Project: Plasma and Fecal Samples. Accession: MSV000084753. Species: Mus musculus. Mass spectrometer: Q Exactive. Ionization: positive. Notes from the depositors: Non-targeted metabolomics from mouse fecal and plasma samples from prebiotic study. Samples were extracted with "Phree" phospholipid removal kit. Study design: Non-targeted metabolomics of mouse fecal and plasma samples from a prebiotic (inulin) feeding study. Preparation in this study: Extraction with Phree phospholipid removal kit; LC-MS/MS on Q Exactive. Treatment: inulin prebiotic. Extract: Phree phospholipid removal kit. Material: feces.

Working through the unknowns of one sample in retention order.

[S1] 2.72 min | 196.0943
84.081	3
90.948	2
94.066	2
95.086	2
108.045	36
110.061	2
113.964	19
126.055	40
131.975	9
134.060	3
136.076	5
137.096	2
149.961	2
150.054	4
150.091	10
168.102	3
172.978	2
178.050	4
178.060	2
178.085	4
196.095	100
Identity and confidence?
Ion formula probably C8H15NNaO3+. This spectrum alone may not be enough to confirm it. Estimated probability 0.69.
Candidates for C8H15NO3 [M+Na]+, with the chance of each: 0.22 N-acetyl-l-leucine, CC(=O)NC(CC(C)C)C(=O)O | 0.10 N-Acetyl-allo-isoleucine, CCC(C)C(NC(C)=O)C(=O)O | 0.68 none of these
Peak assignments: 196.095 precursor | 136.076 C8H10NO+ | 126.055 C6H8NO2+ | 110.061 C6H8NO+ | 108.045 C6H6NO+ | 95.086 C7H11+ | 94.066 C6H8N+ | 84.081 C5H10N+

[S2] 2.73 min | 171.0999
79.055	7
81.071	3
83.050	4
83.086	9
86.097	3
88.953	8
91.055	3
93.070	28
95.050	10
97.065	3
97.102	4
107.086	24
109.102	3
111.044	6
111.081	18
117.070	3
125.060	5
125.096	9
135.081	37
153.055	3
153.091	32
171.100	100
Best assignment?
Small ions: 125.096 C8H13O+, 125.060 C7H9O2+, 111.044 C6H7O2+, 97.065 C6H9O+, 95.050 C6H7O+. No confident formula. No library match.

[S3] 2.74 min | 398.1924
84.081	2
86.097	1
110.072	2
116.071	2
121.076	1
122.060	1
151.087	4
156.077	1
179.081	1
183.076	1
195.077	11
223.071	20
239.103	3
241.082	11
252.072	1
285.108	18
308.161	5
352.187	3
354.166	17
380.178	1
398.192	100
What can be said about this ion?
Precursor loses CH2O2 to 352.187. Formula candidates: C18H28N3O7+, score 0.88. Top candidate: [M+H]+ of C18H27N3O7. Assuming C18H28N3O7+: fragments: 354.166 C16H24N3O6+, 352.187 C17H26N3O5+, 308.161 C15H22N3O4+, 285.108 C12H17N2O6+, 241.082 C10H13N2O5+, 239.103 C11H15N2O4+, 223.071 C10H11N2O4+, 195.077 C9H11N2O3+, 183.076 C8H11N2O3+, 179.081 C9H11N2O2+, 156.077 C6H10N3O2+, 151.087 C8H11N2O+, 122.060 C7H8NO+, 121.076 C7H9N2+, 116.071 C5H10NO2+, 110.072 C5H8N3+, 86.097 C5H12N+, 84.081 C5H10N+. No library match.

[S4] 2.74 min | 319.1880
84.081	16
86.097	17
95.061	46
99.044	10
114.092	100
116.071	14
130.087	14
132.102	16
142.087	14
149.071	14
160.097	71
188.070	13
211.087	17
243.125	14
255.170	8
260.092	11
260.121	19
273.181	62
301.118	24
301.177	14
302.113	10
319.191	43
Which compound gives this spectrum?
Ion formula probably C14H27N2O6+. Estimated probability 0.79.
Peak assignments: 301.177 C14H25N2O5+ | 273.181 C13H25N2O4+ | 255.170 C13H23N2O3+ | 188.070 C11H10NO2+ | 160.097 C7H14NO3+ | 149.071 C8H9N2O+ | 142.087 C7H12NO2+ | 132.102 C6H14NO2+ | 130.087 C6H12NO2+ | 116.071 C5H10NO2+ | 114.092 C6H12NO+ | 99.044 C5H7O2+ | 95.061 C5H7N2+ | 86.097 C5H12N+ | 84.081 C5H10N+

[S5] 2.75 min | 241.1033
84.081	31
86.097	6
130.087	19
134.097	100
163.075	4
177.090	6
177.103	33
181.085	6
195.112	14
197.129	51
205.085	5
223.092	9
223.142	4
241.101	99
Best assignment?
No confident formula. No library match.

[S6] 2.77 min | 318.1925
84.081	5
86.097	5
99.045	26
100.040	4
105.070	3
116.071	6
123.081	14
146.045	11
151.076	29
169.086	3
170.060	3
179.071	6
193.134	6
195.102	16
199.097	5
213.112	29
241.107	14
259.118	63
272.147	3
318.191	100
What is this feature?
Ion formula probably C15H28NO6+. Estimated probability 0.78.
Peak assignments: 318.191 precursor | 259.118 C12H19O6+ | 241.107 C12H17O5+ | 213.112 C11H17O4+ | 199.097 C10H15O4+ | 170.060 C11H8NO+ | 169.086 C9H13O3+ | 151.076 C9H11O2+ | 146.045 C5H8NO4+ | 123.081 C8H11O+ | 116.071 C5H10NO2+ | 105.070 C8H9+ | 100.040 C4H6NO2+ | 99.045 C5H7O2+ | 86.097 C5H12N+ | 84.081 C5H10N+

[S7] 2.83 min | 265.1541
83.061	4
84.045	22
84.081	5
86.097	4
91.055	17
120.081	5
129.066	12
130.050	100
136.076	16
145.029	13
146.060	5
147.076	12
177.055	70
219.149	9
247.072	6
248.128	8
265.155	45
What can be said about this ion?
Likely Feruloylputrescine, COc1cc(C=CC(=O)NCCCCN)ccc1O (C14H20N2O3, [M+H]+). Class: Cinnamic acids and derivatives. Estimated probability 0.83.
Candidates for C14H20N2O3 [M+H]+, with the chance of each: 0.83 Feruloylputrescine, COc1cc(C=CC(=O)NCCCCN)ccc1O | 0.03 COc1ccc(C=CC(=O)NCCCCN)cc1O | 0.14 none of these
Peak assignments: 265.155 precursor | 248.128 C14H18NO3+ | 219.149 C13H19N2O+ | 177.055 C10H9O3+ feruloyl acylium | 147.076 C5H11N2O3+ | 146.060 C9H8NO+ | 145.029 C9H5O2+ | 136.076 C8H10NO+ | 130.050 C5H8NO3+ | 129.066 C5H9N2O2+ | 120.081 C8H10N+ | 91.055 C7H7+ benzyl/tropylium | 86.097 C5H12N+ | 84.081 C5H10N+ | 84.045 C4H6NO+ | 83.061 C4H7N2+

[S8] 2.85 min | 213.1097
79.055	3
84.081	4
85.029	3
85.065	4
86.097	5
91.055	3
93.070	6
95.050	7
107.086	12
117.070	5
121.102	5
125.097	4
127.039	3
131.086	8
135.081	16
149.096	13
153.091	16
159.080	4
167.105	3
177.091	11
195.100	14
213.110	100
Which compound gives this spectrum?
Precursor loses H2O to 195.100, CH2O2 to 167.105. Small ions: 85.065 C5H9O+. No confident formula. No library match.
